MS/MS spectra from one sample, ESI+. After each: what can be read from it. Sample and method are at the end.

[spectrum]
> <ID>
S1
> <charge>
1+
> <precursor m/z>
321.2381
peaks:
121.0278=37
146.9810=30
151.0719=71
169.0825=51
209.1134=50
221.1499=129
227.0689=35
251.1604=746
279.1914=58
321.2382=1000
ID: Tentative formulas, best first: C18H34NaO3+, score 0.14. Eluted at 468 s.

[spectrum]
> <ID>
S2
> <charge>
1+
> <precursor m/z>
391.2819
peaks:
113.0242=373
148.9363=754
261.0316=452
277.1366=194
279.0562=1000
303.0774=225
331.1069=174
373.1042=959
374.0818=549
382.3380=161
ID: Ion formula probably C24H39O4+. Much of the strong signal is not assigned to this ion. Eluted at 470 s.

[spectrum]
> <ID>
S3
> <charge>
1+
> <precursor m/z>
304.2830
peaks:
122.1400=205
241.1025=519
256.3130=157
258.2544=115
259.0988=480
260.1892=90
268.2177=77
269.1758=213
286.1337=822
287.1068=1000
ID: Ion formula C17H38NO3+; adduct and structure open. This scan alone may not settle the call. Much of the strong signal is not assigned to this ion. Eluted at 473 s.

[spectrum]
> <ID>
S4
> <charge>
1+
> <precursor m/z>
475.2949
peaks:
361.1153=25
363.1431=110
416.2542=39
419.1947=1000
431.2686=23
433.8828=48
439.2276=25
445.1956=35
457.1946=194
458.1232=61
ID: Ion formula probably C28H44O4P+. This scan alone may not settle the call. Much of the strong signal is not assigned to this ion. Eluted at 476 s.

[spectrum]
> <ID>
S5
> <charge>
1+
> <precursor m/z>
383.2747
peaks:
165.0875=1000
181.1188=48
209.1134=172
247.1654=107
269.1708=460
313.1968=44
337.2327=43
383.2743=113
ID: Tentative formulas, best first: C20H40NaO5+, score 0.14. Eluted at 482 s.

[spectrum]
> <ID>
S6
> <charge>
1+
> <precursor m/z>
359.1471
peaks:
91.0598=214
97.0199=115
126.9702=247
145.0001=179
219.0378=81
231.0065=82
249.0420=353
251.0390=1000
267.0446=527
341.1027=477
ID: Ion formula probably C20H23O6+. This scan alone may not settle the call. Much of the strong signal is not assigned to this ion. Eluted at 485 s.

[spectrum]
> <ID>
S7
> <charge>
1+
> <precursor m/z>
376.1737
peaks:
91.0538=1000 [C7H7+]
107.0485=181 [C7H7O+]
129.0538=263 [C6H9O3+]
147.0641=622 [C6H11O4+]
191.1059=302 [C12H15O2+ (loss of C8H11NO4)]
209.1158=351 [C12H17O3+ (loss of C8H9NO3)]
287.1369=486
288.1386=186
340.0705=176
340.2498=353
ID: Likely formula C20H22O6 ([M+NH4]+, ion C20H26NO6+). Eluted at 489 s.
Possible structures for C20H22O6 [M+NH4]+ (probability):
  13% OCC(O)C1OC(c2ccccc2)OC2COC(c3ccccc3)OC21
  8% OC1COC(c2ccccc2)OC1C(O)C1COC(c2ccccc2)O1
  8% OCC1OC(c2ccccc2)OC2C(CO)OC(c3ccccc3)OC12
  7% OC(C1COC(c2ccccc2)O1)C(O)C1COC(c2ccccc2)O1
  5% OC1COC(c2ccccc2)OC(C2COC(c3ccccc3)O2)C1O
  59% none of these

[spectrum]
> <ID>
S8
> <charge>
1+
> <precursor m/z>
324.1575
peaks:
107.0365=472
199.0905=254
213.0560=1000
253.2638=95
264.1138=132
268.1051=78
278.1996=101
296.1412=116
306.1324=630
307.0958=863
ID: Ion formula probably C20H22NO3+. Eluted at 495 s.

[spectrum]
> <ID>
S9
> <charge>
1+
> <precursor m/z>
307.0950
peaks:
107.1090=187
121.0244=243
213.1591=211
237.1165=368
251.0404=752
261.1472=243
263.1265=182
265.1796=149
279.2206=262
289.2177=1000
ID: Ion formula probably C19H15O4+. This scan alone may not settle the call. Much of the strong signal is not assigned to this ion. Eluted at 515 s.

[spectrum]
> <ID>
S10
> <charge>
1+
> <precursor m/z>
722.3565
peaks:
187.0580=64
373.1805=277 [C28H23N+•]
501.2313=129 [C24H37O11+]
559.2673=433
687.3444=1000 [C33H53NO14+•]
704.3320=60
705.3384=433
ID: Ion formula probably C33H56NO16+. This scan alone may not settle the call. Eluted at 519 s.

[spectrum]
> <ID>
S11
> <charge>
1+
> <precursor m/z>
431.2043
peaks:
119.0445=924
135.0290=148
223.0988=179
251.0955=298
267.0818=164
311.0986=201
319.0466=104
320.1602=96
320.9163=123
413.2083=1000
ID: Ion formula C24H31O7+; adduct and structure open. This scan alone may not settle the call. Much of the strong signal is not assigned to this ion. Eluted at 529 s.

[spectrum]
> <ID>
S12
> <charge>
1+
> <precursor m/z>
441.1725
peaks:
133.0641=612 [C9H9O+]
139.0381=167 [C7H7O3+]
163.0743=291 [C10H11O2+]
171.0642=229 [C8H11O4+]
181.0848=712 [C10H13O3+]
195.1007=203 [C11H15O3+]
223.0951=350 [C12H15O4+]
233.1493=382
293.1369=367 [C16H21O5+ (loss of C5H8O5)]
341.1573=1000 [C17H25O7+ (loss of C4H4O3)]
ID: Ion formula probably C21H29O10+. This scan alone may not settle the call. Eluted at 529 s.
Possible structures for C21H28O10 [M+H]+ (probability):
  27% Picrodendrin A, COC(CO)=C1CC2(OC1=O)C1OC1C1(O)C3C(=O)OC(C(OC)C21C)C3(O)C(C)C
  73% none of these

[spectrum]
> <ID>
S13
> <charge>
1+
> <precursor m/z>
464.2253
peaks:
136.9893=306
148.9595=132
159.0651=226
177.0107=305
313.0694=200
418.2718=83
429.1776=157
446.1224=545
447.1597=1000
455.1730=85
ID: Ion formula probably C24H34NO8+. This scan alone may not settle the call. Much of the strong signal is not assigned to this ion. Eluted at 536 s.

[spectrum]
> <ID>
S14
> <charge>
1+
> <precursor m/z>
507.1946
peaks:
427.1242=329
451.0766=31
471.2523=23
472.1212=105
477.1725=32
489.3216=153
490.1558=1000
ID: Tentative formulas, best first: C24H31N2O10+, score 0.21. Eluted at 537 s.

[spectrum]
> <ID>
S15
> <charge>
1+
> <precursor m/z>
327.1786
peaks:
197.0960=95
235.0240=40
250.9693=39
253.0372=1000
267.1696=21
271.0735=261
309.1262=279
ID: Ion formula probably C17H27O6+. This scan alone may not settle the call. Much of the strong signal is not assigned to this ion. Eluted at 546 s.

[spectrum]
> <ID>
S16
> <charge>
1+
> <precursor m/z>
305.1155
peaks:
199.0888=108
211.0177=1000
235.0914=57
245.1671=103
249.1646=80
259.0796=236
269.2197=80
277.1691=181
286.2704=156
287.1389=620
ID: Ion formula probably C20H17O3+. This scan alone may not settle the call. Much of the strong signal is not assigned to this ion. Eluted at 554 s.

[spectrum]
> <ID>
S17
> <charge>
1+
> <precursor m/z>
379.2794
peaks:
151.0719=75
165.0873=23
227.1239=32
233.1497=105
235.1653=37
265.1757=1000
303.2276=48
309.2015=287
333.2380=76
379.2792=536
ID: Tentative formulas, best first: C21H40NaO4+, score 0.22. Eluted at 554 s.

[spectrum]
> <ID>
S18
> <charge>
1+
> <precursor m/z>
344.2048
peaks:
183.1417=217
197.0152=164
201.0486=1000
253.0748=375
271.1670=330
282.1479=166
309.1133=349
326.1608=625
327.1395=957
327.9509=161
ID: Ion formula probably C17H30NO6+. This scan alone may not settle the call. Much of the strong signal is not assigned to this ion. Eluted at 556 s.

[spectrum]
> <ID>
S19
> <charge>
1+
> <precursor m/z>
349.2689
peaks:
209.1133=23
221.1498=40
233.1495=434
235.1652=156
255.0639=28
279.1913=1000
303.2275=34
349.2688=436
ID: Tentative formulas, best first: C20H38NaO3+, score 0.22. Eluted at 556 s.

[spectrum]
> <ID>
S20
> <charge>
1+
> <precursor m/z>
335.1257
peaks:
107.0487=157 [C7H7O+]
121.0279=198 [C7H5O2+]
133.0641=226 [C9H9O+]
213.0900=279 [C14H13O2+ (loss of C7H6O2)]
233.0773=131
241.0848=1000 [C15H13O3+ (loss of C6H6O)]
260.0965=180
265.1758=634
299.1215=192
317.0790=446
ID: Ion formula probably C21H19O4+. Eluted at 558 s.

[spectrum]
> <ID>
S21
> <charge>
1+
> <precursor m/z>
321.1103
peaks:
107.0488=448 [C7H7O+]
121.0279=532 [C7H5O2+]
122.0806=44
151.0383=104 [C8H7O3+ (loss of C12H10O)]
215.0694=289 [C13H11O3+ (loss of C7H6O)]
221.1499=35
227.0692=829 [C14H11O3+ (loss of C6H6O)]
233.1498=46
251.1605=140
321.1106=1000 [C20H17O4+ precursor]
ID: Likely formula C20H16O4 ([M+H]+, ion C20H17O4+). Eluted at 559 s.

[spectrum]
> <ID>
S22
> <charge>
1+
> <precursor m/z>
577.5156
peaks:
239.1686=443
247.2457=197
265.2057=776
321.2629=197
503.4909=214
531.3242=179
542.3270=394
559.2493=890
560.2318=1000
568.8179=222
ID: Ion formula C37H69O4+; adduct and structure open. This scan alone may not settle the call. Much of the strong signal is not assigned to this ion. Eluted at 565 s.

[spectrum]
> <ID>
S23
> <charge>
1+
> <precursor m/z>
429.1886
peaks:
119.0667=48
128.9936=24
133.0273=149 [C8H5O2+]
279.1169=1000 [C22H15+ (loss of C2H14O7)]
411.1528=618
411.8504=33
ID: Ion formula probably C24H29O7+. This scan alone may not settle the call. Eluted at 570 s.

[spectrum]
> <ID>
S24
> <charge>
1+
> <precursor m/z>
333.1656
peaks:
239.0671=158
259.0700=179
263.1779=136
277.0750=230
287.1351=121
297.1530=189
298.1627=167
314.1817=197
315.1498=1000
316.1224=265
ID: Ion formula probably C17H26NaO5+. This scan alone may not settle the call. Much of the strong signal is not assigned to this ion. Eluted at 571 s.

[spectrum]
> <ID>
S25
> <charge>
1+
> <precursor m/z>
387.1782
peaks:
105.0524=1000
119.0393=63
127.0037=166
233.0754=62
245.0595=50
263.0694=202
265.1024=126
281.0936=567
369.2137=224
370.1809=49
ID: Ion formula probably C22H27O6+. This scan alone may not settle the call. Much of the strong signal is not assigned to this ion. Eluted at 572 s.

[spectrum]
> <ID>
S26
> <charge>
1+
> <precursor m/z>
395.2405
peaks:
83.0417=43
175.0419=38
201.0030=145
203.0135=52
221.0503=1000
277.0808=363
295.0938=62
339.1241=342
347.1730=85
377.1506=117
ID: Ion formula probably C22H35O6+. This ion alone may not settle the call. Much of the strong signal is not assigned to this ion. Eluted at 578 s.

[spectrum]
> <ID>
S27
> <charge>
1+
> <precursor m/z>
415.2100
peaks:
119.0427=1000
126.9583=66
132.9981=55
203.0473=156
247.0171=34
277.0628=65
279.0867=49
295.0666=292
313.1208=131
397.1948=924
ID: Ion formula probably C24H31O6+. This scan alone may not settle the call. Much of the strong signal is not assigned to this ion. Eluted at 579 s.

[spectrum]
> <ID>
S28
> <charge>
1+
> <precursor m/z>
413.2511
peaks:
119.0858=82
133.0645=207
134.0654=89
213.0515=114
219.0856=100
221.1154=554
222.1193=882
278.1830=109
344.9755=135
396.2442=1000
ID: Ion formula probably C22H37O7+. This scan alone may not settle the call. Much of the strong signal is not assigned to this ion. Eluted at 580 s.

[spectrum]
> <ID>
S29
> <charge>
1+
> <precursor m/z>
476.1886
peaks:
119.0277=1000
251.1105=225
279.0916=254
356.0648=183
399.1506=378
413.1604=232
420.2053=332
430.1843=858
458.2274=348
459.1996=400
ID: Precursor loses CH2O2 to 430.1843. Eluted at 581 s.

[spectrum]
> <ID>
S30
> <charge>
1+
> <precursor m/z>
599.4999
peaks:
91.0538=175 [C7H7+]
95.0851=366 [C7H11+]
119.0849=250 [C9H11+]
133.1006=167 [C10H13+]
203.1780=160 [C15H23+]
263.0575=235
313.2720=1000 [C19H37O3+]
381.0986=473
521.9155=190
599.5007=193 [C39H67O4+ precursor]
ID: Likely formula C39H68O5 ([M+H-H2O]+, ion C39H67O4+). Eluted at 588 s.

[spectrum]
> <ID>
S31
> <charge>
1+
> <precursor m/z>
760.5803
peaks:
183.9990=1000 [C3H7NO6P+]
184.8514=28
575.5018=803 [C37H67O4+ (loss of C5H16NO4P)]
605.5695=23
606.5612=368
669.2935=23
717.4366=30
725.3206=101
742.3557=106
743.3389=150
ID: Ion formula C42H83NO8P+; adduct and structure open. This scan alone may not settle the call. Eluted at 591 s.

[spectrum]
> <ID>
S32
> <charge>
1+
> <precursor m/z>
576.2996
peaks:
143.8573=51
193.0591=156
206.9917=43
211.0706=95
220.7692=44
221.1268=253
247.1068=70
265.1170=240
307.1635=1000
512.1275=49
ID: Unknown. Eluted at 592 s.

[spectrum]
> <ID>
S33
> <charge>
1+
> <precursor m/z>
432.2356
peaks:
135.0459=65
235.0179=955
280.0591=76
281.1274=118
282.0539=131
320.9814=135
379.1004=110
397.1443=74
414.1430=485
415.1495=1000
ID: Ion formula probably C24H34NO6+. This scan alone may not settle the call. Much of the strong signal is not assigned to this ion. Eluted at 593 s.

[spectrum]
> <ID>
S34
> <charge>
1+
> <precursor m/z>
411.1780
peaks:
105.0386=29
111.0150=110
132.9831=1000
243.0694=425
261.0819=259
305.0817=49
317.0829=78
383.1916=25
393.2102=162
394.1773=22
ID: Ion formula probably C24H27O6+. This scan alone may not settle the call. Much of the strong signal is not assigned to this ion. Eluted at 595 s.

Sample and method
Organism: Homo sapiens
Mass spectrometer: LTQ Orbitrap Velos
Preparation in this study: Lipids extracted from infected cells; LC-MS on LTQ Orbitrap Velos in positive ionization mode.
Run details: material: cells; dose: MOI 5; time: 0 h post-infection; strain: 2B4; treatment: icSARS-CoV delta ORF6 mutant infection; method: lipidomics, positive ionization, LTQ Orbitrap Velos
Study: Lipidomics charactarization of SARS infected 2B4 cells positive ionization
Tags: proteomics
MassIVE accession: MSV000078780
